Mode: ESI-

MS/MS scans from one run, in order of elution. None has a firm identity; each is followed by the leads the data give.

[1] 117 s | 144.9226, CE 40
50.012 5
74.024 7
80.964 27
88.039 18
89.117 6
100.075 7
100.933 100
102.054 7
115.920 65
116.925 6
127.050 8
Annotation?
Reads as inorganic or metal-containing ion.

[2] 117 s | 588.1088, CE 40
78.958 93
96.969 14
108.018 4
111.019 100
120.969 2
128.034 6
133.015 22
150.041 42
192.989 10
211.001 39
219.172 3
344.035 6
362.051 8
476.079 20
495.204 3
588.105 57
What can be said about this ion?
Ion C19H23N7O13P-, likely [M-H]- of C19H24N7O13P; structure open.
Peak formulas, by exact mass: 588.105: C19H23N7O13P- (precursor) | 128.034: C5H6NO3- | 111.019: C4H3N2O2- | 96.969: H2O4P- | 78.958: O3P-
Chance of each structure for C19H24N7O13P [M-H]-: Nc1nc2c(ncn2C2OC(CO)C(OP(=O)(O)OCC3OC(n4ccc(=O)[nH]c4=O)C(O)C3O)C2O)c(=O)[nH]1 0.30 | Nc1nc2c(ncn2C2OC(COP(=O)(O)OC3C(CO)OC(n4ccc(=O)[nH]c4=O)C3O)C(O)C2O)c(=O)[nH]1 0.09 | N=c1nc(O)c2ncn(C3OC(COP(=O)(O)OC4C(O)C(CO)OC4n4ccc(O)nc4=O)C(O)C3O)c2[nH]1 0.07 | none of these 0.54

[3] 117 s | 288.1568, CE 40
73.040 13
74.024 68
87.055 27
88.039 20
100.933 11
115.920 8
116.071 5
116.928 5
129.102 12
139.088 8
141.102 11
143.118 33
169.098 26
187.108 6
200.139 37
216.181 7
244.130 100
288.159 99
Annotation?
Low-mass fragments fit 116.071 C5H10NO2-, 88.039 C3H6NO2-, 87.055 C3H7N2O-, 74.024 C2H4NO2-, 73.040 C2H5N2O-. Often a marker: 74.024 (glycinate); isomers are possible. Candidate ion formulas, none certain: C12H22N3O5- (80% of fragment height). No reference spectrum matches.

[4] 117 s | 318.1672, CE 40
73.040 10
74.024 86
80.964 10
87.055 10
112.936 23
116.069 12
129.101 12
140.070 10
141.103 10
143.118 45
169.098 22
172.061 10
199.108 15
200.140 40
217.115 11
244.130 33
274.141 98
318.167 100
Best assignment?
Low-mass fragments fit 116.069 C5H10NO2-, 87.055 C3H7N2O-, 74.024 C2H4NO2-, 73.040 C2H5N2O-. Often a marker: 74.024 (glycinate); isomers are possible. Candidate ion formulas, none certain: C13H24N3O6- (84% of fragment height). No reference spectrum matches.

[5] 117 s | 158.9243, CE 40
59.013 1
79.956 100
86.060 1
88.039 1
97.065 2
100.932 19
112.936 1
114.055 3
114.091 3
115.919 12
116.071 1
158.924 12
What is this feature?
Reads as inorganic or metal-containing ion.

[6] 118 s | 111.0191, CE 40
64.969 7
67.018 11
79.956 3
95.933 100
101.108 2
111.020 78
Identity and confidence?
Ion formula C4H3N2O2-; adduct and structure open. May be an in-source fragment. The spectrum may be mixed.

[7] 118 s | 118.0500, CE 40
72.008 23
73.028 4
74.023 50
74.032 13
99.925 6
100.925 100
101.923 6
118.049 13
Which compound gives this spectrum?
Ion formula C4H8NO3-; adduct and structure open. The spectrum may be mixed.

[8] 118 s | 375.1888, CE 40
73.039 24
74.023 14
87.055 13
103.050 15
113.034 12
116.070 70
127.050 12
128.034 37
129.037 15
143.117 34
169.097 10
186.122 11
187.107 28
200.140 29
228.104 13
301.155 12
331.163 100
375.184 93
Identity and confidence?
Low-mass fragments fit 116.070 C5H10NO2-, 113.034 C4H5N2O2-, 103.050 C3H7N2O2-, 87.055 C3H7N2O-, 74.023 C2H4NO2-, 73.039 C2H5N2O-. Formula: undetermined. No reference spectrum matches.

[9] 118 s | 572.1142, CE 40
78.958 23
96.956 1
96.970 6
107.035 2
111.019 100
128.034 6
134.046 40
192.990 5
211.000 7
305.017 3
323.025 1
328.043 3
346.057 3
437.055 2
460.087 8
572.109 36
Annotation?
Tentatively Uridylyladenosine, Nc1ncnc2c1ncn2C1OC(COP(=O)(O)OC2C(CO)OC(n3ccc(=O)[nH]c3=O)C2O)C(O)C1O or a related isomer (C19H24N7O12P, [M-H]-).
Peak formulas, by exact mass: 572.109: C19H23N7O12P- (precursor) | 128.034: C5H6NO3- | 111.019: C4H3N2O2- | 96.970: H2O4P- | 78.958: O3P-
Chance of each structure for C19H24N7O12P [M-H]-: Nc1ncnc2c1ncn2C1OC(CO)C(OP(=O)(O)OCC2OC(n3ccc(=O)[nH]c3=O)C(O)C2O)C1O 0.18 | Uridylyladenosine, Nc1ncnc2c1ncn2C1OC(COP(=O)(O)OC2C(CO)OC(n3ccc(=O)[nH]c3=O)C2O)C(O)C1O 0.16 | Nc1ncnc2c1ncn2C1OC(COP(=O)(O)OC2C(O)C(CO)OC2n2ccc(O)nc2=O)C(O)C1O 0.08 | none of these 0.58

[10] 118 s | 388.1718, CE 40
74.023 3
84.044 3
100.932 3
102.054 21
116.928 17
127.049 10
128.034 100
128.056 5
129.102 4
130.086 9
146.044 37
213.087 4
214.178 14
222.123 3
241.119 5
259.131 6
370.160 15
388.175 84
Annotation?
Mass differences fit H2O to 370.160. Candidate ion formulas, none certain: C16H26N3O8- (84% of fragment height). If C16H26N3O8-: fragment formulas: 370.160 C16H24N3O7-, 214.178 C12H24NO2-, 146.044 C5H8NO4-, 130.086 C6H12NO2-, 128.034 C5H6NO3-, 127.049 C5H7N2O2-, 102.054 C4H8NO2-. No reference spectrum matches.

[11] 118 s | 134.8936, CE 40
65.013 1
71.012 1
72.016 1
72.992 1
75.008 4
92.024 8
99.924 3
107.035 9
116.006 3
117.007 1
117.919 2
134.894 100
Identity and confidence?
Formula: undetermined. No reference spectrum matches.

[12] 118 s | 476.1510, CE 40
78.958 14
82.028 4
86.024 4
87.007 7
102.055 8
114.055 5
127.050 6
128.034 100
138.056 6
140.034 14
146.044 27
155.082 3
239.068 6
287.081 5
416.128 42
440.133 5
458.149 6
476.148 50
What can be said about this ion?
Ion C18H26N3O12-, likely [M+CH3COO]- of C16H23N3O10; structure open. This ion alone may not settle the call.
Peak formulas, by exact mass: 476.148: C18H26N3O12- (precursor) | 416.128: C16H22N3O10- | 239.068: C15H11O3- | 146.044: C5H8NO4- | 140.034: C6H6NO3- | 138.056: C7H8NO2- | 128.034: C5H6NO3- | 127.050: C5H7N2O2- | 114.055: C5H8NO2- | 102.055: C4H8NO2- | 87.007: C3H3O3- | 86.024: C3H4NO2-

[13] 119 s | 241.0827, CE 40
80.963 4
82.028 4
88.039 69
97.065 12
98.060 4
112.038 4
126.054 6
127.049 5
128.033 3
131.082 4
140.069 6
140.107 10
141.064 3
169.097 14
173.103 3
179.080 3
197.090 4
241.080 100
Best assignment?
Tentative composition C10H13N2O5-.
Peak formulas, by exact mass: 241.080: C10H13N2O5- (precursor) | 197.090: C9H13N2O3- | 179.080: C9H11N2O2- | 169.097: C8H13N2O2- | 140.069: C7H10NO2- | 128.033: C5H6NO3- | 127.049: C5H7N2O2- | 126.054: C6H8NO2- | 112.038: C5H6NO2- | 98.060: C5H8NO- | 97.065: C6H9O- | 88.039: C3H6NO2- | 82.028: C4H4NO-

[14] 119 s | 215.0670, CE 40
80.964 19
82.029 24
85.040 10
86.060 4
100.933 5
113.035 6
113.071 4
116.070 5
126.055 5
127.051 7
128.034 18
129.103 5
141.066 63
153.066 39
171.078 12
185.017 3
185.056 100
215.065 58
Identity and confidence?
Likely O=C1CCC(C(=O)NC(CO)C(=O)O)N1 or a close isomer (C8H12N2O5, [M-H]-). Likely class: Carboxylic acids and derivatives.
Peak formulas, by exact mass: 215.065: C8H11N2O5- (precursor) | 185.056: C7H9N2O4- | 153.066: C7H9N2O2- | 141.066: C6H9N2O2- | 128.034: C5H6NO3- | 127.051: C5H7N2O2- | 126.055: C6H8NO2- | 116.070: C5H10NO2- | 113.071: C5H9N2O- | 113.035: C4H5N2O2- | 85.040: C3H5N2O- | 82.029: C4H4NO-
Chance of each structure for C8H12N2O5 [M-H]-: O=C1CCC(C(=O)NC(CO)C(=O)O)N1 0.71 | none of these 0.29

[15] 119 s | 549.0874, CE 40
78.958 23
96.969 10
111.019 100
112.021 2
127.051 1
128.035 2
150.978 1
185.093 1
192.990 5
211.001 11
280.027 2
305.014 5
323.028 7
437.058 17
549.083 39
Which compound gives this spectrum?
Tentatively Uridylyl-(3',5')-uridine, O=c1ccn(C2OC(COP(=O)(O)OC3C(CO)OC(n4ccc(=O)[nH]c4=O)C3O)C(O)C2O)c(=O)[nH]1 (C18H23N4O14P, [M-H]-). Likely class: Pyrimidine nucleotides.
Peak formulas, by exact mass: 549.083: C18H22N4O14P- (precursor) | 111.019: C4H3N2O2- | 96.969: H2O4P- | 78.958: O3P-
Chance of each structure for C18H23N4O14P [M-H]-: Uridylyl-(3',5')-uridine, O=c1ccn(C2OC(COP(=O)(O)OC3C(CO)OC(n4ccc(=O)[nH]c4=O)C3O)C(O)C2O)c(=O)[nH]1 0.62 | O=c1ccn(C2OC(COP(=O)(O)OC3C(O)C(CO)OC3n3ccc(=O)[nH]c3=O)C(O)C2O)c(=O)[nH]1 0.12 | O=c1ccn(C2OC(COP(=O)(O)OCC3OC(n4ccc(=O)[nH]c4=O)C(O)C3O)C(O)C2O)c(=O)[nH]1 0.03 | none of these 0.23

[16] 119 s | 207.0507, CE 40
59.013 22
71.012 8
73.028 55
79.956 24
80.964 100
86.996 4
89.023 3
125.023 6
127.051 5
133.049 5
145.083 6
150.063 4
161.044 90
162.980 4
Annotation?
Ion formula C7H11O7-; adduct and structure open.
Peak formulas, by exact mass: 161.044: C6H9O5- | 133.049: C5H9O4- | 125.023: C6H5O3- | 73.028: C3H5O2- | 71.012: C3H3O2- | 59.013: C2H3O2-

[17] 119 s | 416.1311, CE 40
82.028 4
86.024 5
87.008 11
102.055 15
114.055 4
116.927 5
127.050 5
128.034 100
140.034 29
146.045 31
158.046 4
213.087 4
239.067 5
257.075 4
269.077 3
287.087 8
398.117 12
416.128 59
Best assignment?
Ion C16H22N3O10-, likely [M-H]- of C16H23N3O10; structure open.
Peak formulas, by exact mass: 416.128: C16H22N3O10- (precursor) | 398.117: C16H20N3O9- | 287.087: C11H15N2O7- | 257.075: C10H13N2O6- | 213.087: C9H13N2O4- | 146.045: C5H8NO4- | 140.034: C6H6NO3- | 128.034: C5H6NO3- | 127.050: C5H7N2O2- | 102.055: C4H8NO2- | 87.008: C3H3O3- | 86.024: C3H4NO2- | 82.028: C4H4NO-

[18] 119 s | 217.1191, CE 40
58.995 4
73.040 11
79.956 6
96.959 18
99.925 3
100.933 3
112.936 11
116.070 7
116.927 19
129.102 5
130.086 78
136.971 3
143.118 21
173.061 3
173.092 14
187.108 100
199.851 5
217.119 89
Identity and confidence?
Tentatively Serylleucine, CC(C)CC(NC(=O)C(N)CO)C(=O)O or a related isomer (C9H18N2O4, [M-H]-). Likely class: Carboxylic acids and derivatives.
Peak formulas, by exact mass: 217.119: C9H17N2O4- (precursor) | 187.108: C8H15N2O3- | 173.092: C7H13N2O3- | 143.118: C7H15N2O- | 130.086: C6H12NO2- | 129.102: C6H13N2O- | 116.070: C5H10NO2- | 73.040: C2H5N2O-
Chance of each structure for C9H18N2O4 [M-H]-: Serylleucine, CC(C)CC(NC(=O)C(N)CO)C(=O)O 0.18 | Ser-Ile, CCC(C)C(NC(=O)C(N)CO)C(=O)O 0.07 | none of these 0.75

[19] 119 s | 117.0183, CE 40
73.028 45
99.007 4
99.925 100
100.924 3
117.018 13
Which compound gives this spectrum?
Tentatively Succinic acid, O=C(O)CCC(=O)O (C4H6O4, [M-H]-). The spectrum may be mixed.

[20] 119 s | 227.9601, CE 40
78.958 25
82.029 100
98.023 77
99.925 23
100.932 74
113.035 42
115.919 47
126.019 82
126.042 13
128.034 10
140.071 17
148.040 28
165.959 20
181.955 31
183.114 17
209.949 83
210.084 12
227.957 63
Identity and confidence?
Reads as inorganic or metal-containing ion.

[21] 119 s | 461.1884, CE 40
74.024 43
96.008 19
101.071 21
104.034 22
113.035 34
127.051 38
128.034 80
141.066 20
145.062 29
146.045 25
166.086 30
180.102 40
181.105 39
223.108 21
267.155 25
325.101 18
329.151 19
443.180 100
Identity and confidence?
Low-mass fragments fit 128.034 C5H6NO3-, 104.034 C3H6NO3-, 101.071 C4H9N2O-, 96.008 C4H2NO2-, 74.024 C2H4NO2-. Often a marker: 74.024 (glycinate); isomers are possible. Formula: undetermined. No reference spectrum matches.

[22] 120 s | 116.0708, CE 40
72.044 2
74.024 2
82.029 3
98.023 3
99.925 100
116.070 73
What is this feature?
Ion formula C5H10NO2-; adduct and structure open. May be an in-source fragment. The spectrum may be mixed.

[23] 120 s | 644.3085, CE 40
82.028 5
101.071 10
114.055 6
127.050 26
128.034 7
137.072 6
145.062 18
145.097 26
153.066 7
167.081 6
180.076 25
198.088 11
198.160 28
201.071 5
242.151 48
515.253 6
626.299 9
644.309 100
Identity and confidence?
Low-mass fragments fit 128.034 C5H6NO3-, 114.055 C5H8NO2-, 101.071 C4H9N2O-. Candidate ion formulas, none certain: C35H42N5O7- (92% of fragment height). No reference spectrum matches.

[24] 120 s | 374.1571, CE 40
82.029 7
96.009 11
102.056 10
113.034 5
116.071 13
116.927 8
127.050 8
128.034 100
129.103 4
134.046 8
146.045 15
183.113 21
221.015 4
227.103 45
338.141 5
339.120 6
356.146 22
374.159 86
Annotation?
Mass differences fit H2O to 356.146. Candidate ion formulas, none certain: C15H24N3O8- (88% of fragment height). If C15H24N3O8-: main product ions: 356.146 C15H22N3O7-, 227.103 C10H15N2O4-, 183.113 C9H15N2O2-, 146.045 C5H8NO4-, 129.103 C6H13N2O-, 128.034 C5H6NO3-, 127.050 C5H7N2O2-, 116.071 C5H10NO2-, 113.034 C4H5N2O2-, 102.056 C4H8NO2-, 96.009 C4H2NO2-, 82.029 C4H4NO-. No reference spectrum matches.

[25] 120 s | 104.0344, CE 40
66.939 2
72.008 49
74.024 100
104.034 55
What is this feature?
Ion C3H6NO3-, likely [M-H]- of C3H7NO3; structure open.
Peak formulas, by exact mass: 104.034: C3H6NO3- (precursor) | 74.024: C2H4NO2- | 72.008: C2H2NO2-
Chance of each structure for C3H7NO3 [M-H]-: SERINE, NC(CO)C(=O)O 0.41 | 2,3-dihydroxypropanamide, NC(=O)C(O)CO 0.05 | none of these 0.54
